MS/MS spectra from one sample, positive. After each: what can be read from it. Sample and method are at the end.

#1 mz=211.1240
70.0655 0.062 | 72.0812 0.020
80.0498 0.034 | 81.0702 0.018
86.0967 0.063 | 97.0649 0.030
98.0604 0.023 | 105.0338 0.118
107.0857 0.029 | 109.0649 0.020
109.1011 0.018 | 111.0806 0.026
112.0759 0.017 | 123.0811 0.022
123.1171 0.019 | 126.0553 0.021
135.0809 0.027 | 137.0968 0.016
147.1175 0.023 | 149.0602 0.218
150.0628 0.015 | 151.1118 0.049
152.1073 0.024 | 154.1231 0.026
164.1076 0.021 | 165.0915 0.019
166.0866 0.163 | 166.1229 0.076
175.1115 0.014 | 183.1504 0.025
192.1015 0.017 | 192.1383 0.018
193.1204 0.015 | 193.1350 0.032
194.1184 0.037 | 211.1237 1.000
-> Low-mass fragments fit 147.1175 C11H15+, 123.1171 C9H15+, 109.1011 C8H13+, 107.0857 C8H11+, 86.0967 C5H12N+, 81.0702 C6H9+, 80.0498 C5H6N+, 72.0812 C4H10N+. Possible markers: 86.0967 (leucine or isoleucine immonium). Elutes at 180 s.

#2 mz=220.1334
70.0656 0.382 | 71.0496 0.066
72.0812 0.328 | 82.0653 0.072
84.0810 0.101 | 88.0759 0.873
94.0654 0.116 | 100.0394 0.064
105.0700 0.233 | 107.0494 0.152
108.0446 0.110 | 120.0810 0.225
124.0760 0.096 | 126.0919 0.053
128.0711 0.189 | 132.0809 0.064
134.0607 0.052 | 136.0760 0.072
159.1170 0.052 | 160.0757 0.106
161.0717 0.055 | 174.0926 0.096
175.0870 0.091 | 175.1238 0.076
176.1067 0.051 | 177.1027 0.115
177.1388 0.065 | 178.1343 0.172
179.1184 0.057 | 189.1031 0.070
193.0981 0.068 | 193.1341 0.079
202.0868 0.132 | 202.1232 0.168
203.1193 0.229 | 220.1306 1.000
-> Mass differences fit H2O to 202.1232, C2H6O to 174.0926. Tentative formulas, best first: C13H18NO2+ (70% of fragment height). If right, neutral C13H17NO2, [M+H]+. If C13H18NO2+: main product ions: 202.1232 C13H16NO+, 176.1067 C11H14NO+, 174.0926 C11H12NO+, 160.0757 C10H10NO+, 159.1170 C12H15+, 136.0760 C8H10NO+, 134.0607 C8H8NO+, 132.0809 C9H10N+, 128.0711 C6H10NO2+, 126.0919 C7H12NO+, 124.0760 C7H10NO+, 120.0810 C8H10N+, 108.0446 C6H6NO+, 107.0494 C7H7O+, 105.0700 C8H9+, 100.0394 C4H6NO2+, 94.0654 C6H8N+, 88.0759 C4H10NO+, 84.0810 C5H10N+, 82.0653 C5H8N+, 72.0812 C4H10N+, 71.0496 C4H7O+, 70.0656 C4H8N+. Elutes at 181 s.

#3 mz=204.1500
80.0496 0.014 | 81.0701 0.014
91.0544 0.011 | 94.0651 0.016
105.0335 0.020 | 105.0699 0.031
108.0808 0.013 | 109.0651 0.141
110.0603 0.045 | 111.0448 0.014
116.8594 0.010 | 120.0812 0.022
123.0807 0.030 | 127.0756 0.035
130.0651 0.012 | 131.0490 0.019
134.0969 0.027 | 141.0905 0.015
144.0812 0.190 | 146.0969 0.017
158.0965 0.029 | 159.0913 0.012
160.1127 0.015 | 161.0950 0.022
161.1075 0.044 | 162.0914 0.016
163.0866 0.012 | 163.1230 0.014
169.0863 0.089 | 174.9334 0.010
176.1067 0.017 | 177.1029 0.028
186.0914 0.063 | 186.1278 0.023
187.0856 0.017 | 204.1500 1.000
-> Low-mass fragments fit 163.1230 C10H15N2+, 161.1075 C10H13N2+, 160.1127 C11H14N+, 158.0965 C11H12N+, 146.0969 C10H12N+, 144.0812 C10H10N+, 134.0969 C9H12N+, 130.0651 C9H8N+, 120.0812 C8H10N+, 108.0808 C7H10N+, 105.0699 C8H9+, 94.0651 C6H8N+, 91.0544 C7H7+, 81.0701 C6H9+, 80.0496 C5H6N+. Elutes at 182 s.

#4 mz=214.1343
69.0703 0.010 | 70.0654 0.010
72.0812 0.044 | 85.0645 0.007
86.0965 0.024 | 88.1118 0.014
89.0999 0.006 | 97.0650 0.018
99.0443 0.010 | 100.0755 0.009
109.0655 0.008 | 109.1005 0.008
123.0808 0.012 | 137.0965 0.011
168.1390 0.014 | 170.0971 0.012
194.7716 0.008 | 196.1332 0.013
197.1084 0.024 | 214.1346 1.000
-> Tentative composition C13H16N3+. A better scan would help confirm this. Elutes at 182 s.
Assigned peaks: 69.0703 C5H9+; 70.0654 C4H8N+; 72.0812 C4H10N+; 86.0965 C5H12N+; 109.1005 C8H13+; 170.0971 C12H12N+ (CH4N2 lost); 197.1084 C13H13N2+ (NH3 lost); 214.1346 C13H16N3+ (precursor)

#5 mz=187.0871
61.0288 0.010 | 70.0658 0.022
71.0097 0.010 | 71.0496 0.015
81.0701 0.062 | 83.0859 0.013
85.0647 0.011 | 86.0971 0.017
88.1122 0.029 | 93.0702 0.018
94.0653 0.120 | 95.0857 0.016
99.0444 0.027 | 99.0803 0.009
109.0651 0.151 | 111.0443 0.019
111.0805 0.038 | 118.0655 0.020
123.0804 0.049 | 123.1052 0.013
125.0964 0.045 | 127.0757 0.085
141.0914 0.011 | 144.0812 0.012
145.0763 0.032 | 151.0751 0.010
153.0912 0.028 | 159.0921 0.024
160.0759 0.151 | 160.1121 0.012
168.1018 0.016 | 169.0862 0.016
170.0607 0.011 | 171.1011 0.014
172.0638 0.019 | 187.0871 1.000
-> Likely formula C11H10N2O ([M+H]+, ion C11H11N2O+). A better scan would help confirm this. Elutes at 182 s.
Assigned peaks: 71.0496 C4H7O+; 93.0702 C7H9+ (C4H2N2O lost); 94.0653 C6H8N+ (C5H3NO lost); 109.0651 C7H9O+ (C4H2N2 lost); 118.0655 C8H8N+ (C3H3NO lost); 144.0812 C10H10N+ (HNCO lost); 145.0763 C9H9N2+ (C2H2O lost); 159.0921 C10H11N2+ (CO lost); 160.0759 C10H10NO+ (HCN lost); 170.0607 C11H8NO+ (NH3 lost); 172.0638 C10H8N2O+•; 187.0871 C11H11N2O+ (precursor)

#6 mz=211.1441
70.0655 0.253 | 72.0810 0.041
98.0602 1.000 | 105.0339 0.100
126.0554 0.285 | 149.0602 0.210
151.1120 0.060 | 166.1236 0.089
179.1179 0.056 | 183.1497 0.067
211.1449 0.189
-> Likely formula C11H18N2O2 ([M+H]+, ion C11H19N2O2+). Elutes at 183 s.
Assigned peaks: 70.0655 C4H8N+; 72.0810 C4H10N+; 98.0602 C5H8NO+; 105.0339 C7H5O+; 126.0554 C6H8NO2+ (C5H11N lost); 151.1120 C10H15O+ (CH4N2O lost); 166.1236 C10H16NO+ (CH3NO lost); 179.1179 C10H15N2O+ (CH4O lost); 183.1497 C10H19N2O+ (CO lost); 211.1449 C11H19N2O2+ (precursor)

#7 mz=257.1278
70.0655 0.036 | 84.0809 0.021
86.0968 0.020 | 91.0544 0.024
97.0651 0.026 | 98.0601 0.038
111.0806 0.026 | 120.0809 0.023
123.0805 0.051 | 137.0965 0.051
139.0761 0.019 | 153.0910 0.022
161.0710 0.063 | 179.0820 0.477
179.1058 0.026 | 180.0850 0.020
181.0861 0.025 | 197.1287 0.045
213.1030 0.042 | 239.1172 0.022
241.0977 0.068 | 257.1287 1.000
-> Tentative composition C15H17N2O2+. Elutes at 183 s.
Assigned peaks: 70.0655 C4H8N+; 84.0809 C5H10N+; 86.0968 C5H12N+; 91.0544 C7H7+; 97.0651 C6H9O+; 98.0601 C5H8NO+; 111.0806 C7H11O+; 120.0809 C8H10N+; 123.0805 C8H11O+; 137.0965 C9H13O+; 139.0761 C8H11O2+; 153.0910 C9H13O2+; 161.0710 C9H9N2O+ (C6H8O lost); 179.0820 C9H11N2O2+ (C6H6 lost); 213.1030 C13H13N2O+ (C2H4O lost); 241.0977 C14H13N2O2+ (CH4 lost); 257.1287 C15H17N2O2+ (precursor)

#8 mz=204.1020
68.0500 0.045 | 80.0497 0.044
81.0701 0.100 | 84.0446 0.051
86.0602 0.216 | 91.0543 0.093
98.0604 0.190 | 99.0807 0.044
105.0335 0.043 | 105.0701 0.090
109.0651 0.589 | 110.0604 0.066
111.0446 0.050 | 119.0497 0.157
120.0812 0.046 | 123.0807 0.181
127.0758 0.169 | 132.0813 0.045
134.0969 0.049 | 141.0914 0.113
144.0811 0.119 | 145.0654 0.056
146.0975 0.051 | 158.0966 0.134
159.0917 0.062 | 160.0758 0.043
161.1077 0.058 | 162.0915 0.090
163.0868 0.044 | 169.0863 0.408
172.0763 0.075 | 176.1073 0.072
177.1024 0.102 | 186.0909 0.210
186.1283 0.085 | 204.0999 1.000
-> Tentative composition C12H14NO2+. Elutes at 184 s.
Assigned peaks: 68.0500 C4H6N+; 80.0497 C5H6N+; 81.0701 C6H9+; 84.0446 C4H6NO+; 86.0602 C4H8NO+; 91.0543 C7H7+; 98.0604 C5H8NO+; 99.0807 C6H11O+; 105.0335 C7H5O+ (C5H9NO lost); 105.0701 C8H9+ (C4H5NO2 lost); 109.0651 C7H9O+ (C5H5NO lost); 110.0604 C6H8NO+ (C6H6O lost); 111.0446 C6H7O2+ (C6H7N lost); 119.0497 C8H7O+ (C4H7NO lost); 120.0812 C8H10N+ (C4H4O2 lost); 123.0807 C8H11O+ (C4H3NO lost); 127.0758 C7H11O2+ (C5H3N lost); 132.0813 C9H10N+ (C3H4O2 lost); 134.0969 C9H12N+ (C3H2O2 lost); 144.0811 C10H10N+ (C2H4O2 lost); 145.0654 C10H9O+ (C2H5NO lost); 146.0975 C10H12N+ (C2H2O2 lost); 158.0966 C11H12N+ (CH2O2 lost); 160.0758 C10H10NO+ (C2H4O lost); 162.0915 C10H12NO+ (C2H2O lost); 172.0763 C11H10NO+ (CH4O lost); 176.1073 C11H14NO+ (CO lost); 186.0909 C12H12NO+ (H2O lost)

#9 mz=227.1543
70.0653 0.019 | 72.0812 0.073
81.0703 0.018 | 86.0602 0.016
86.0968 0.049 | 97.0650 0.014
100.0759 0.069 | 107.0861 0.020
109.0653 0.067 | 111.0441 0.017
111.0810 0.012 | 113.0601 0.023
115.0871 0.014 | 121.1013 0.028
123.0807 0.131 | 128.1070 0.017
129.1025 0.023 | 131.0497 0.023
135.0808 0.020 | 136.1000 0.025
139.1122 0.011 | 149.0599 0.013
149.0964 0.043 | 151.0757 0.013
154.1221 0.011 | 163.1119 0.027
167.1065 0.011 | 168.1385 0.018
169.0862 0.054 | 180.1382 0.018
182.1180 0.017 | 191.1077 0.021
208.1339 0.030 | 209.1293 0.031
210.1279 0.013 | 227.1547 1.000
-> Likely formula C15H18N2 ([M+H]+, ion C15H19N2+). Elutes at 185 s.

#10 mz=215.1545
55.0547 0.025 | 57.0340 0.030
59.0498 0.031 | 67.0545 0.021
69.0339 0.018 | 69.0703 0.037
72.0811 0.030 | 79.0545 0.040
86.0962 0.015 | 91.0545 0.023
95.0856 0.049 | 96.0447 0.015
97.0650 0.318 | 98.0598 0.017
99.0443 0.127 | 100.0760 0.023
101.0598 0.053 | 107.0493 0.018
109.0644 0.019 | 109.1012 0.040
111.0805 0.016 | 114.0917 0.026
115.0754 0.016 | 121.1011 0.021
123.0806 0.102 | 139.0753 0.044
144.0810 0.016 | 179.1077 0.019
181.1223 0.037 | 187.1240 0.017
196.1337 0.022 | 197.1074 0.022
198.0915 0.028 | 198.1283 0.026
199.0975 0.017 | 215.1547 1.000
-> Tentative composition C14H19N2+. A better scan would help confirm this. Elutes at 185 s.

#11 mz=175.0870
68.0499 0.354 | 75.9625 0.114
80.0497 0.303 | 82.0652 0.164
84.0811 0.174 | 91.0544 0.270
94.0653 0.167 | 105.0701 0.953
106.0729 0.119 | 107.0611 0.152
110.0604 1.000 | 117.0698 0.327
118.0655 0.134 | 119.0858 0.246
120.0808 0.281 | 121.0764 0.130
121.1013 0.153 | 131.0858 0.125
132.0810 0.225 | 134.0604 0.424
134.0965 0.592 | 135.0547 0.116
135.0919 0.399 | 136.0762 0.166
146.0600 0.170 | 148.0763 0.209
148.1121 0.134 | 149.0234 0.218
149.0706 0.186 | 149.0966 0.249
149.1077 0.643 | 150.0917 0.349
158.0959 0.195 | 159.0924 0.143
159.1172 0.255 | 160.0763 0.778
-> Tentative composition C10H11N2O+. Elutes at 186 s.
Assigned peaks: 68.0499 C4H6N+; 80.0497 C5H6N+ (C5H5NO lost); 82.0652 C5H8N+ (C5H3NO lost); 91.0544 C7H7+ (C3H4N2O lost); 94.0653 C6H8N+ (C4H3NO lost); 105.0701 C8H9+ (C2H2N2O lost); 107.0611 C6H7N2+ (C4H4O lost); 110.0604 C6H8NO+ (C4H3N lost); 117.0698 C9H9+ (CH2N2O lost); 118.0655 C8H8N+ (C2H3NO lost); 119.0858 C9H11+ (CN2O lost); 120.0808 C8H10N+ (C2HNO lost); 121.0764 C7H9N2+ (C3H2O lost); 132.0810 C9H10N+ (HNCO lost); 134.0604 C8H8NO+ (C2H3N lost); 135.0547 C7H7N2O+ (C3H4 lost); 136.0762 C8H10NO+ (C2HN lost); 146.0600 C9H8NO+ (CH3N lost); 148.0763 C9H10NO+ (HCN lost); 149.0706 C8H9N2O+ (C2H2 lost)

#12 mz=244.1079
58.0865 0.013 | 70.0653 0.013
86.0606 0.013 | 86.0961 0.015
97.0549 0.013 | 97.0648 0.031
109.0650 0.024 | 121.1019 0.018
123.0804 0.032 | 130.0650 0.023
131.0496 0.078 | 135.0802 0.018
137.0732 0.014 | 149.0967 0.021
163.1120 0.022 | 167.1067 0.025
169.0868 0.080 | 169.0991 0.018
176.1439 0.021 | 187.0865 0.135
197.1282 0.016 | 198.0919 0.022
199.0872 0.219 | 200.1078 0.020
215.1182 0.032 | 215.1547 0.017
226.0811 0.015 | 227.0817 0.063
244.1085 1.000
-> Mass differences fit NH3 to 227.0817, CH3NO to 199.0872. Low-mass fragments fit 169.0868 C9H13O3+, 149.0967 C10H13O+, 130.0650 C9H8N+, 123.0804 C8H11O+, 121.1019 C9H13+, 109.0650 C7H9O+, 97.0648 C6H9O+, 86.0961 C5H12N+, 86.0606 C4H8NO+, 70.0653 C4H8N+. Elutes at 186 s.

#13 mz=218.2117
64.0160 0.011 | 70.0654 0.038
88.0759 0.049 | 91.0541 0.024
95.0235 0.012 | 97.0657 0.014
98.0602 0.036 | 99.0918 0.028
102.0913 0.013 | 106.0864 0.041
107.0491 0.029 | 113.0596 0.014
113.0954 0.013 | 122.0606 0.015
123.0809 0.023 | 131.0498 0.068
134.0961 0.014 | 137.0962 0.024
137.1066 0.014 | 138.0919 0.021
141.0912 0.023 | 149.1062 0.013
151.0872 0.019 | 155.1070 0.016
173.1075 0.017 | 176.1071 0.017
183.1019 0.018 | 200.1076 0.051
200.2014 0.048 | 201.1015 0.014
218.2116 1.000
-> Composition C12H28NO2+; not identified further. Elutes at 190 s.

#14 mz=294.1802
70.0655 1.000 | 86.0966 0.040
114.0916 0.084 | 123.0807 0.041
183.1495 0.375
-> Low-mass fragments fit 114.0916 C6H12NO+, 70.0655 C4H8N+. Possible markers: 70.0655 (proline immonium). Elutes at 190 s.

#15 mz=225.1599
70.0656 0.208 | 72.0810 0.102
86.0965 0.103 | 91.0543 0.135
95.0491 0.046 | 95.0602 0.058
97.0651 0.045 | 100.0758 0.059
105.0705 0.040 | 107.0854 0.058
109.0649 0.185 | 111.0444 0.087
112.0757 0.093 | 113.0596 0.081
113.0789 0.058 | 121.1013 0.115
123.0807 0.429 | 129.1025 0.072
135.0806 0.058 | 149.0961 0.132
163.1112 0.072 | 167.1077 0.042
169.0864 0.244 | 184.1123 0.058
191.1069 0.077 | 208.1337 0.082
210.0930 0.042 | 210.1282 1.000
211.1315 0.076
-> Likely formula C12H20N2O2 ([M+H]+, ion C12H21N2O2+). Class: Carboxylic acids and derivatives. A better scan would help confirm this. Elutes at 190 s.
Assigned peaks: 70.0656 C4H8N+; 72.0810 C4H10N+; 86.0965 C5H12N+; 91.0543 C7H7+; 95.0491 C6H7O+; 95.0602 C5H7N2+; 97.0651 C6H9O+; 100.0758 C5H10NO+; 105.0705 C8H9+; 107.0854 C8H11+; 109.0649 C7H9O+; 111.0444 C6H7O2+; 112.0757 C6H10NO+; 113.0596 C6H9O2+; 121.1013 C9H13+; 123.0807 C8H11O+; 129.1025 C6H13N2O+ (C6H8O lost); 135.0806 C9H11O+ (C3H10N2O lost); 149.0961 C10H13O+ (C2H8N2O lost); 163.1112 C11H15O+ (CH6N2O lost); 167.1077 C10H15O2+ (C2H6N2 lost); 208.1337 C12H18NO2+ (NH3 lost)

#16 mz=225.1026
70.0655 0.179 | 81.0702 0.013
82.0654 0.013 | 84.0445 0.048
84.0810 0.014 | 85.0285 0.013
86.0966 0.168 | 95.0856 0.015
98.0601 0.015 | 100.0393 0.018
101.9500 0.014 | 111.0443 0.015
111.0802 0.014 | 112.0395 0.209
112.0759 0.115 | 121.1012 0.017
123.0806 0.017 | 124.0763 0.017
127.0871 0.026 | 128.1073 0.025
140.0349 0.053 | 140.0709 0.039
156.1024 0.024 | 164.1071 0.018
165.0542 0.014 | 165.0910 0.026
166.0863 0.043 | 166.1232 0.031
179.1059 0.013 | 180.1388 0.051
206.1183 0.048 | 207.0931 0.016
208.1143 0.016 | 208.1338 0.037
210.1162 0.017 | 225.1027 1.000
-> Tentative composition C14H13N2O+. This ion alone may not settle the call. Elutes at 191 s.

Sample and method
Organism: Homo sapiens
Acquired on: Q Exactive
Treatment: hydrogen peroxide bleaching
Material: tooth crown (enamel and dentin)
Method: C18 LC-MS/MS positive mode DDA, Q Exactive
Dataset: phase 3 300 human teeth samples
Tags: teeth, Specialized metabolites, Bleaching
